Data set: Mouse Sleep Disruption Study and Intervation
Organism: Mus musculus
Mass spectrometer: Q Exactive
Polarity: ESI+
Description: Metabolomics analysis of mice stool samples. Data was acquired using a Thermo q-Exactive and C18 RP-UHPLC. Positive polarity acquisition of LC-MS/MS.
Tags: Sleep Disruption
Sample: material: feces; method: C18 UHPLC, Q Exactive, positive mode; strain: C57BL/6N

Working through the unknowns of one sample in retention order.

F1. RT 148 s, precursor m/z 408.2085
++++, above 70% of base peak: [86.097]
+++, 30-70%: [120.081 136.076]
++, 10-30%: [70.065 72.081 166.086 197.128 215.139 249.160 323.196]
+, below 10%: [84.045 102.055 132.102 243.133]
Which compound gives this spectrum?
Small ions: 102.055 C4H8NO2+, 86.097 C5H12N+, 84.045 C4H6NO+, 72.081 C4H10N+, 70.065 C4H8N+. Often a marker: 86.097 (leucine or isoleucine immonium), 70.065 (proline immonium); isomers are possible.

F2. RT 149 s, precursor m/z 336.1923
++++, above 70% of base peak: [120.081]
+++, 30-70%: [86.097 [C5H12N+] 177.102 [C10H13N2O+]]
++, 10-30%: [70.065 [C4H8N+] 72.081 [C4H10N+] 132.102 [C6H14NO2+] 143.118 [C7H15N2O+] 205.097 [C11H13N2O2+]]
+, below 10%: [116.071 [C5H10NO2+] 121.084 164.071 [C9H10NO2+] 178.105 182.081 [C9H12NO3+] 189.123 [C8H17N2O3+]]
Which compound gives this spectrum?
[M+H]+ of C17H25N3O4; a weak lead is Gly-Leu-Phe, CC(C)CC(NC(=O)CN)C(=O)NC(Cc1ccccc1)C(=O)O or something close to it.
Structure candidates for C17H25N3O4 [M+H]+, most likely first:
Gly-Leu-Phe, CC(C)CC(NC(=O)CN)C(=O)NC(Cc1ccccc1)C(=O)O: 0.29
Gly-Phe-Leu, CC(C)CC(NC(=O)C(Cc1ccccc1)NC(=O)CN)C(=O)O: 0.05
Gly-Phe-Ile, CCC(C)C(NC(=O)C(Cc1ccccc1)NC(=O)CN)C(=O)O: 0.05
Gly-Ile-Phe, CCC(C)C(NC(=O)CN)C(=O)NC(Cc1ccccc1)C(=O)O: 0.05
none of these: 0.56

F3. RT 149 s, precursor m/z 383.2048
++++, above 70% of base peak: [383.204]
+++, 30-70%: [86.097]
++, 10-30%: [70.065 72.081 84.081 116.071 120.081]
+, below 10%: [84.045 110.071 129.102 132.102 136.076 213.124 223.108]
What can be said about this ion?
Small ions: 116.071 C5H10NO2+, 86.097 C5H12N+, 84.081 C5H10N+, 84.045 C4H6NO+, 72.081 C4H10N+, 70.065 C4H8N+. Often a marker: 86.097 (leucine or isoleucine immonium), 84.081 (lysine or pipecolate immonium), 84.045 (glutamate or glutamine fragment); isomers are possible.

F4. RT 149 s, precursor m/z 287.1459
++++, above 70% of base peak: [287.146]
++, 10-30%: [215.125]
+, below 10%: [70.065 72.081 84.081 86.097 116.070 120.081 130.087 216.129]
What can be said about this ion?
Small ions: 86.097 C5H12N+, 70.065 C4H8N+. Often a marker: 86.097 (leucine or isoleucine immonium); isomers are possible.

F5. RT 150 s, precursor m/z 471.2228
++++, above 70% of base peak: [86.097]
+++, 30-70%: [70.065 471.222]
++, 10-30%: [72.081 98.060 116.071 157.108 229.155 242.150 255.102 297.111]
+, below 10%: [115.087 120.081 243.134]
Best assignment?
Small ions: 116.071 C5H10NO2+, 115.087 C5H11N2O+, 86.097 C5H12N+, 72.081 C4H10N+, 70.065 C4H8N+. Often a marker: 86.097 (leucine or isoleucine immonium), 70.065 (proline immonium); isomers are possible.

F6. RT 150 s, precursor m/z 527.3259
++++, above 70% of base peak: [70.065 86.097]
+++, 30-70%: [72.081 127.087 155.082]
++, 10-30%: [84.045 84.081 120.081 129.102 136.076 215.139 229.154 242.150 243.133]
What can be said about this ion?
Small ions: 86.097 C5H12N+, 84.081 C5H10N+, 84.045 C4H6NO+, 72.081 C4H10N+, 70.065 C4H8N+. Often a marker: 86.097 (leucine or isoleucine immonium), 84.081 (lysine or pipecolate immonium), 70.065 (proline immonium); isomers are possible.

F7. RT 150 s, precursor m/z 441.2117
++++, above 70% of base peak: [441.213 [C23H29N4O5+ (precursor)]]
+++, 30-70%: [70.065 [C4H8N+] 86.097 [C5H12N+] 98.060 [C5H8NO+] 225.091 [C15H13O2+]]
++, 10-30%: [72.081 [C4H10N+] 97.076 [C5H9N2+] 115.087 [C5H11N2O+] 116.071 [C5H10NO2+] 120.081 157.109 [C6H13N4O+] 229.154 [C11H21N2O3+] 267.101 [C17H15O3+] 285.111 [C17H17O4+]]
Which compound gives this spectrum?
C23H29N4O5+; most likely C23H28N4O5 as [M+H]+. No structure assigned.
Structure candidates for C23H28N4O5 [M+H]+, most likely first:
N=C(N)NCCCCNC(=O)C1c2cc(CCC(=O)O)ccc2OC1c1ccc(O)cc1 (in silico): 0.13
N=C(N)NCCCCNC(=O)C1C(c2ccc(O)cc2)C(C(=O)O)C1c1ccc(O)cc1 (in silico): 0.03
none of these: 0.84

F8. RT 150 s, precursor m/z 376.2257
++++, above 70% of base peak: [70.065 [C4H8N+] 86.097 [C5H12N+] 217.137]
+++, 30-70%: [104.053 257.103]
++, 10-30%: [72.081 [C4H10N+] 116.071 [C5H10NO2+] 120.081 169.134 [C9H17N2O+] 172.116 183.149 [C10H19N2O+] 244.096 [C14H14NO3+] 245.131 [C19H17+] 263.140 [C14H19N2O3+]]
What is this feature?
C20H30N3O4+; most likely C20H29N3O4 as [M+H]+. No structure assigned.

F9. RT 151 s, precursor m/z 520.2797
++++, above 70% of base peak: [86.097 [C5H12N+] 206.118 [C12H16NO2+]]
+++, 30-70%: [70.065 [C4H8N+] 72.081 [C4H10N+] 120.081 520.279 [C22H42N5O7S+ (precursor)]]
++, 10-30%: [84.044 [C4H6NO+] 84.081 [C5H10N+] 107.049 [C7H7O+] 110.071 [C5H8N3+] 129.102 220.133 [C13H18NO2+] 277.191 [C16H25N2O2+] 425.245 [C17H37N4O6S+]]
Best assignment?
C22H42N5O7S+; most likely C22H41N5O7S as [M+H]+. No structure assigned. This scan alone may not settle the call.

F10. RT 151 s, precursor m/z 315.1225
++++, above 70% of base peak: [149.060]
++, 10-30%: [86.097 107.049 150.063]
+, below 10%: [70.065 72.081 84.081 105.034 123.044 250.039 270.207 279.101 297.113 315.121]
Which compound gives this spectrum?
Small ions: 86.097 C5H12N+, 72.081 C4H10N+, 70.065 C4H8N+.

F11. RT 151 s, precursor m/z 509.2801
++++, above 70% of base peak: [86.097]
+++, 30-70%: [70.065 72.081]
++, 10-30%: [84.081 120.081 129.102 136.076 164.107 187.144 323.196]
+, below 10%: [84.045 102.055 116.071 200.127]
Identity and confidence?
Small ions: 116.071 C5H10NO2+, 102.055 C4H8NO2+, 86.097 C5H12N+, 84.081 C5H10N+, 84.045 C4H6NO+, 72.081 C4H10N+, 70.065 C4H8N+. Often a marker: 86.097 (leucine or isoleucine immonium), 70.065 (proline immonium); isomers are possible.

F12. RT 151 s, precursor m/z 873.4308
++++, above 70% of base peak: [86.097 [C5H12N+]]
+++, 30-70%: [70.065 [C4H8N+] 72.081 [C4H10N+]]
++, 10-30%: [84.081 [C5H10N+] 115.087 [C5H11N2O+] 129.066 [C5H9N2O2+] 129.102 136.076 [C8H10NO+] 141.066 [C6H9N2O2+] 155.081 [C7H11N2O2+] 159.077 [C6H11N2O3+] 171.113 [C8H15N2O2+] 187.071 244.093]
Identity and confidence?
Tentative composition C36H61N10O15+.

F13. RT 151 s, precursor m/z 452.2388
++++, above 70% of base peak: [86.097 [C5H12N+] 146.081 [C6H12NO3+]]
+++, 30-70%: [100.076 [C5H10NO+] 259.165 [C12H23N2O4+]]
++, 10-30%: [70.065 [C4H8N+] 72.081 [C4H10N+] 120.081 129.102 180.102 [C10H14NO2+]]
+, below 10%: [84.081 [C5H10N+] 116.071 [C5H10NO2+] 143.118 [C7H15N2O+] 213.160 [C11H21N2O2+] 260.169]
Identity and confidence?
C22H34N3O7+; most likely C22H33N3O7 as [M+H]+. No structure assigned. Likely class: Carboxylic acids and derivatives.

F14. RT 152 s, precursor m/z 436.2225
++++, above 70% of base peak: [86.097 [C5H12N+]]
+++, 30-70%: [70.065 [C4H8N+] 72.081 [C4H10N+] 120.081 348.123 [C21H18NO4+] 436.223 [C25H30N3O4+ (precursor)]]
++, 10-30%: [74.060 [C3H8NO+] 84.081 [C5H10N+] 116.071 [C5H10NO2+] 265.085 [C17H13O3+] 291.063 324.189 419.196 [C25H27N2O4+]]
+, below 10%: [129.102]
What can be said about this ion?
C25H30N3O4+; most likely C25H29N3O4 as [M+H]+. No structure assigned.
Structure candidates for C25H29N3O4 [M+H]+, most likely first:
Cadabicine, O=C1C=Cc2ccc(O)c(c2)Oc2ccc(cc2)C=CC(=O)NCCCNCCCCN1: 0.22
O=C1C=Cc2ccc(cc2)Oc2cc(ccc2O)C=CC(=O)NCCCNCCCCN1 (in silico): 0.06
none of these: 0.72

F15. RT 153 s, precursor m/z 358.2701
++++, above 70% of base peak: [86.097 [C5H12N+]]
+++, 30-70%: [199.180 [C11H23N2O+]]
++, 10-30%: [227.176 [C12H23N2O2+]]
+, below 10%: [69.070 70.065 [C4H8N+] 72.081 87.100 120.081 132.102 200.184 228.178 245.186 [C12H25N2O3+]]
Best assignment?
C18H36N3O4+; most likely C18H35N3O4 as [M+H]+. No structure assigned.
Structure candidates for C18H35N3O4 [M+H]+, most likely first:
Leu-leu-leu, CC(C)CC(N)C(=O)NC(CC(C)C)C(=O)NC(CC(C)C)C(=O)O: 0.15
Ile-Ile-Ile, CCC(C)C(N)C(=O)NC(C(=O)NC(C(=O)O)C(C)CC)C(C)CC: 0.04
none of these: 0.81

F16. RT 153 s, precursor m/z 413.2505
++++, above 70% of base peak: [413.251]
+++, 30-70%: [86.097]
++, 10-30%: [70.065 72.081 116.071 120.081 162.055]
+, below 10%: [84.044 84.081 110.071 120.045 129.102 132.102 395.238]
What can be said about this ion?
Mass differences fit H2O to 395.238. Small ions: 116.071 C5H10NO2+, 86.097 C5H12N+, 84.081 C5H10N+, 84.044 C4H6NO+, 72.081 C4H10N+, 70.065 C4H8N+. Often a marker: 86.097 (leucine or isoleucine immonium), 84.081 (lysine or pipecolate immonium), 70.065 (proline immonium); isomers are possible.

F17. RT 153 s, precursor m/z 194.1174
++++, above 70% of base peak: [194.117 [C11H16NO2+ (precursor)]]
+++, 30-70%: [135.044 [C8H7O2+] 145.029 177.055]
++, 10-30%: [58.066 [C3H8N+] 138.066]
+, below 10%: [89.060 93.070 [C7H9+] 117.033 [C8H5O+] 136.047 138.127 [C9H16N+] 149.060 [C9H9O2+] 163.039 170.973]
Best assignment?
Tentative composition C11H16NO2+.
Structure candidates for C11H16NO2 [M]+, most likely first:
(4-carboxyphenyl)methyl-trimethylazanium, C[N+](C)(C)Cc1ccc(C(=O)O)cc1: 0.16
none of these: 0.84

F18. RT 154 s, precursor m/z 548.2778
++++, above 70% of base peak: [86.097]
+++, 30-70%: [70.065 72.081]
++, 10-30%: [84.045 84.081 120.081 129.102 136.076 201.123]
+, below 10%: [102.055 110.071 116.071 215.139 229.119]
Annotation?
Small ions: 116.071 C5H10NO2+, 102.055 C4H8NO2+, 86.097 C5H12N+, 84.081 C5H10N+, 84.045 C4H6NO+, 72.081 C4H10N+, 70.065 C4H8N+. Often a marker: 86.097 (leucine or isoleucine immonium), 70.065 (proline immonium); isomers are possible.

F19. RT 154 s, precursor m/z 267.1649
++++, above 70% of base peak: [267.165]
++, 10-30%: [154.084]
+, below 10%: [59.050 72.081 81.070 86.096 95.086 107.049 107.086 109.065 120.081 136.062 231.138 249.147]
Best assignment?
Small ions: 86.096 C5H12N+.

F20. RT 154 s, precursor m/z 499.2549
++++, above 70% of base peak: [86.097 [C5H12N+]]
+++, 30-70%: [70.065 [C4H8N+] 72.081 [C4H10N+] 120.081 499.253 [C24H36N4NaO6+ (precursor)]]
++, 10-30%: [129.102 136.076 [C8H10NO+] 177.055 [C10H9O3+] 188.068 [C9H11NNaO2+] 234.112 [C13H16NO3+] 358.174 402.200 455.227]
+, below 10%: [110.071 [C5H8N3+]]
Identity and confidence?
C24H36N4NaO6+; most likely C24H36N4O6 as [M+Na]+. No structure assigned. This scan alone may not settle the call.
Structure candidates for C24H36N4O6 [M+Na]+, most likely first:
CCC(C)C(N)C(=O)NC(C(=O)NC(Cc1ccccc1)C(=O)N1CCCC1C(=O)O)C(C)O (in silico): 0.08
CCC(C)C(NC(=O)C(N)C(C)O)C(=O)NC(Cc1ccccc1)C(=O)N1CCCC1C(=O)O (in silico): 0.03
none of these: 0.89

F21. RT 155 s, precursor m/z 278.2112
++++, above 70% of base peak: [278.211 [C17H28NO2+ (precursor)]]
+++, 30-70%: [91.054 [C7H7+]]
++, 10-30%: [186.149 [C10H20NO2+]]
+, below 10%: [58.066 [C3H8N+] 86.097 [C5H12N+] 92.057 120.081 124.087 149.024 156.011 187.153 197.117 204.044 215.128]
Annotation?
C17H28NO2+; most likely C17H28NO2 as [M]+. No structure assigned. Likely class: Benzene and substituted derivatives.
Structure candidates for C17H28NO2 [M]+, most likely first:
C[N+](C)(CCCCCCCC(=O)O)Cc1ccccc1 (in silico): 0.24
none of these: 0.76

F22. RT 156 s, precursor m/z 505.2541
++++, above 70% of base peak: [86.097 [C5H12N+]]
+++, 30-70%: [70.065 [C4H8N+] 118.068 [C5H12NS+] 120.081 187.108 [C8H15N2O3+] 231.152 [C11H23N2OS+]]
++, 10-30%: [72.081 [C4H10N+] 104.053 [C4H10NS+] 116.071 [C5H10NO2+] 169.134 [C9H17N2O+] 217.137 [C10H21N2OS+] 229.155 [C11H21N2O3+] 243.134 [C11H19N2O4+] 259.147]
Identity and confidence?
C22H41N4O5S2+; most likely C22H40N4O5S2 as [M+H]+. No structure assigned. Likely class: Carboxylic acids and derivatives. This scan alone may not settle the call.

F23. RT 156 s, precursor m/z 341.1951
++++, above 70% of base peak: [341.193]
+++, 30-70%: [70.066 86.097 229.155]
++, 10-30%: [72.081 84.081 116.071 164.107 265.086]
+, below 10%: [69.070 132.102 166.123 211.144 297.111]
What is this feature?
Small ions: 116.071 C5H10NO2+, 86.097 C5H12N+, 84.081 C5H10N+, 72.081 C4H10N+, 70.066 C4H8N+, 69.070 C5H9+. Often a marker: 86.097 (leucine or isoleucine immonium), 84.081 (lysine or pipecolate immonium), 70.066 (proline immonium); isomers are possible.

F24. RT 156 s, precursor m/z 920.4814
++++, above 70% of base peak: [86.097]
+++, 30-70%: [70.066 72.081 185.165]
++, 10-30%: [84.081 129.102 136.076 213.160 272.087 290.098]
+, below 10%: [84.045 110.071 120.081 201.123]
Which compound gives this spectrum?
Small ions: 86.097 C5H12N+, 84.081 C5H10N+, 84.045 C4H6NO+, 72.081 C4H10N+, 70.066 C4H8N+. Often a marker: 86.097 (leucine or isoleucine immonium), 70.066 (proline immonium); isomers are possible.

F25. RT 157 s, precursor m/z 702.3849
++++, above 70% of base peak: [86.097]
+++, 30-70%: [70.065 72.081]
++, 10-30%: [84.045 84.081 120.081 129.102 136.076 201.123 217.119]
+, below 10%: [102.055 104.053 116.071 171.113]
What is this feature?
Small ions: 116.071 C5H10NO2+, 102.055 C4H8NO2+, 86.097 C5H12N+, 84.081 C5H10N+, 84.045 C4H6NO+, 72.081 C4H10N+, 70.065 C4H8N+. Often a marker: 86.097 (leucine or isoleucine immonium), 70.065 (proline immonium); isomers are possible.

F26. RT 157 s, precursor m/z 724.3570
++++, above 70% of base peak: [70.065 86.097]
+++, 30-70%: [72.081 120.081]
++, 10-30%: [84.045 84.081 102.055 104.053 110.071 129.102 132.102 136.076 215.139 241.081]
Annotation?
Small ions: 102.055 C4H8NO2+, 86.097 C5H12N+, 84.081 C5H10N+, 84.045 C4H6NO+, 72.081 C4H10N+, 70.065 C4H8N+. Often a marker: 86.097 (leucine or isoleucine immonium), 84.081 (lysine or pipecolate immonium), 84.045 (glutamate or glutamine fragment); isomers are possible.

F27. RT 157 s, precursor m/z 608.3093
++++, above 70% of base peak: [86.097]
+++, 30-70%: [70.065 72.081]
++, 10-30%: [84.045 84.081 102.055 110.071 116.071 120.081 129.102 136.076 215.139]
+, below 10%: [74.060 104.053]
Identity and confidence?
Small ions: 116.071 C5H10NO2+, 102.055 C4H8NO2+, 86.097 C5H12N+, 84.081 C5H10N+, 84.045 C4H6NO+, 74.060 C3H8NO+, 72.081 C4H10N+, 70.065 C4H8N+. Often a marker: 86.097 (leucine or isoleucine immonium), 84.081 (lysine or pipecolate immonium), 70.065 (proline immonium); isomers are possible.

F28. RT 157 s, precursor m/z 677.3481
++++, above 70% of base peak: [86.097 [C5H12N+]]
+++, 30-70%: [70.065 [C4H8N+] 72.081 [C4H10N+]]
++, 10-30%: [84.045 [C4H6NO+] 84.081 [C5H10N+] 102.055 [C4H8NO2+] 110.072 [C5H8N3+] 120.081 129.102 136.076 [C8H10NO+] 201.123 [C9H17N2O3+]]
+, below 10%: [56.050 [C3H6N+] 104.053 116.071 [C5H10NO2+]]
What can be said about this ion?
Tentative composition C32H49N6O10+. Another ion of the same compound would help confirm this.

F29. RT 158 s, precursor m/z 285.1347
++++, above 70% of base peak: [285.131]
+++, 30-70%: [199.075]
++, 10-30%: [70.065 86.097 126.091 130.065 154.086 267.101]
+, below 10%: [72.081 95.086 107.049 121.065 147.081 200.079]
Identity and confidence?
Tentative formulas, best first: C15H17N4O2+ 0.90; C14H22ClN2O2+ 0.09. Top candidate: [M+H]+ of C15H16N4O2. Assuming C15H17N4O2+: main product ions: 199.075 C13H11O2+, 154.086 C8H12NO2+, 147.081 C10H11O+, 130.065 C9H8N+, 126.091 C7H12NO+, 121.065 C8H9O+, 107.049 C7H7O+, 95.086 C7H11+, 86.097 C5H12N+, 72.081 C4H10N+, 70.065 C4H8N+.
